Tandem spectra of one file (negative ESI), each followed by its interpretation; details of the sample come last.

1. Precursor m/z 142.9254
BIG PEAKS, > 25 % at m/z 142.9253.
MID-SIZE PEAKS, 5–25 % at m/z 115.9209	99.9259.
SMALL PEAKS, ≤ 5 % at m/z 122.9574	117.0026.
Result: Tentative composition C3BrN2-. A better scan would help confirm this. Eluted at 4.7 min. Energy setting: 40.

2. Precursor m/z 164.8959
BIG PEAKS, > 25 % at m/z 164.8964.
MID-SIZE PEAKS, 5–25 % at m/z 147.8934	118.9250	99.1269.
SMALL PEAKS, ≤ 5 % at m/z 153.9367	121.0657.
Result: Reads as inorganic or metal-containing ion. Eluted at 5.1 min. Energy setting: 40.

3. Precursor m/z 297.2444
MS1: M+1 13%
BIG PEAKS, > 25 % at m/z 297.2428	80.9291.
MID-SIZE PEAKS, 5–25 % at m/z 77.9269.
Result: Tentative composition C18H33O3-. A better scan would help confirm this. Eluted at 5.4 min. Energy setting: 40.

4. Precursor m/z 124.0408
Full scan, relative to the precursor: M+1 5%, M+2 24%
BIG PEAKS, > 25 % at m/z 124.0407 [C6H6NO2- precursor]	94.0304 [C5H4NO- loss of CH2O]	66.0350 [C4H4N- loss of C2H2O2].
MID-SIZE PEAKS, 5–25 % at m/z 78.1379	67.5800.
Result: Composition C6H6NO2-; not identified further. Likely class: Organooxygen compounds. Eluted at 4.8 min. Energy setting: 40.

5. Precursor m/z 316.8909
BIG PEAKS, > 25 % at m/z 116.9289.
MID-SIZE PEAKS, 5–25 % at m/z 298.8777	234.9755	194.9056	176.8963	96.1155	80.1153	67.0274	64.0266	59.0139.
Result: Reads as inorganic or metal-containing ion. Eluted at 4.6 min. Energy setting: 40.

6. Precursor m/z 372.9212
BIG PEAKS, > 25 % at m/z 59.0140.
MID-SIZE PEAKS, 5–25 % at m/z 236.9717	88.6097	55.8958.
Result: Tentative composition C12H6BrO9-. Eluted at 5.7 min. Energy setting: 40.

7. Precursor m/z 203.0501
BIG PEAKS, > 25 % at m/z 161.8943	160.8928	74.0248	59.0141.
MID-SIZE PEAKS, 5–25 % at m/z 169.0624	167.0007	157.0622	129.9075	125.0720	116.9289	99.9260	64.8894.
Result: Formula: undetermined. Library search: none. The spectrum may be mixed. Eluted at 4.2 min. Energy setting: 40.

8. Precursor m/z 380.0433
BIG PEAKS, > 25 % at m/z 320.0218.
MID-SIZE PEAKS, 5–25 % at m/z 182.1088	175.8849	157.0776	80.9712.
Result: Mass differences fit C2H4O2 to 320.0218. Formula: undetermined. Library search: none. Eluted at 6.1 min. Energy setting: 40.

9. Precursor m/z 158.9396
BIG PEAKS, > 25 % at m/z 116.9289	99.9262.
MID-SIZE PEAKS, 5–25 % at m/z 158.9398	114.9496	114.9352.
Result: Reads as inorganic or metal-containing ion. Eluted at 4.3 min. Energy setting: 40.

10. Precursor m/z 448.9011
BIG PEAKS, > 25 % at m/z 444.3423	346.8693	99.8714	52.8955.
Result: Reads as inorganic or metal-containing ion. Eluted at 5.7 min. Energy setting: 40.

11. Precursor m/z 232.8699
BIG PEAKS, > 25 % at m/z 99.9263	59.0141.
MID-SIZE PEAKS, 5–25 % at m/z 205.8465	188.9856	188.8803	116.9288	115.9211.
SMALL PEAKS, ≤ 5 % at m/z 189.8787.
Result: Reads as inorganic or metal-containing ion. The spectrum may be mixed. Eluted at 6.0 min. Energy setting: 40.

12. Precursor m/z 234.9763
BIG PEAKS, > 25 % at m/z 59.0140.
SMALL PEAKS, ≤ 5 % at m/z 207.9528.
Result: Candidate ion formulas, none certain: C6H4ClN2O6- 0.10. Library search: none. Eluted at 6.0 min. Energy setting: 40.

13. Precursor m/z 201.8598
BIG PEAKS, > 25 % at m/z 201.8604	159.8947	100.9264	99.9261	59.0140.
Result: Reads as inorganic or metal-containing ion. Eluted at 4.7 min. Energy setting: 40.

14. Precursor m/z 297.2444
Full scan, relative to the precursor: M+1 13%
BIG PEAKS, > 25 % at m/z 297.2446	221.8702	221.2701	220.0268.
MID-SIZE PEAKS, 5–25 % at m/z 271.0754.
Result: Composition C18H33O3-; not identified further. Much of the strong signal is not assigned to this ion. Eluted at 3.9 min. Energy setting: 40.

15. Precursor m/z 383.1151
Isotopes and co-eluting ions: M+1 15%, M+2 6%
BIG PEAKS, > 25 % at m/z 134.0477 [C5H4N5- deprotonated adenine].
MID-SIZE PEAKS, 5–25 % at m/z 383.1148 [C14H19N6O5S- precursor]	78.9594	59.0143 [C2H3O2- acetate or sugar cross-ring ion].
Result: [M-H]- of C14H20N6O5S, probably S-adenosylhomocysteine, Nc1ncnc2c1ncn2C1OC(CSCCC(N)C(=O)O)C(O)C1O. Likely class: 5'-deoxyribonucleosides. Eluted at 5.3 min. Energy setting: 40.
Ranked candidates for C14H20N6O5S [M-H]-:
  S-adenosylhomocysteine, Nc1ncnc2c1ncn2C1OC(CSCCC(N)C(=O)O)C(O)C1O: 78%
  none of these: 22%

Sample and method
Source: Mus musculus
Instrument: Thermo Q Exactive HF hybrid Orbitrap
This injection: genotype: FMR1 knockout; material: anterior cingulate cortex; sample source: Anterior Cingulate Cortex; chromatography: Reversed phase; Thermo Hypersil GOLD aQ (100 x 2.1mm,1.9um); treatment: KO
Data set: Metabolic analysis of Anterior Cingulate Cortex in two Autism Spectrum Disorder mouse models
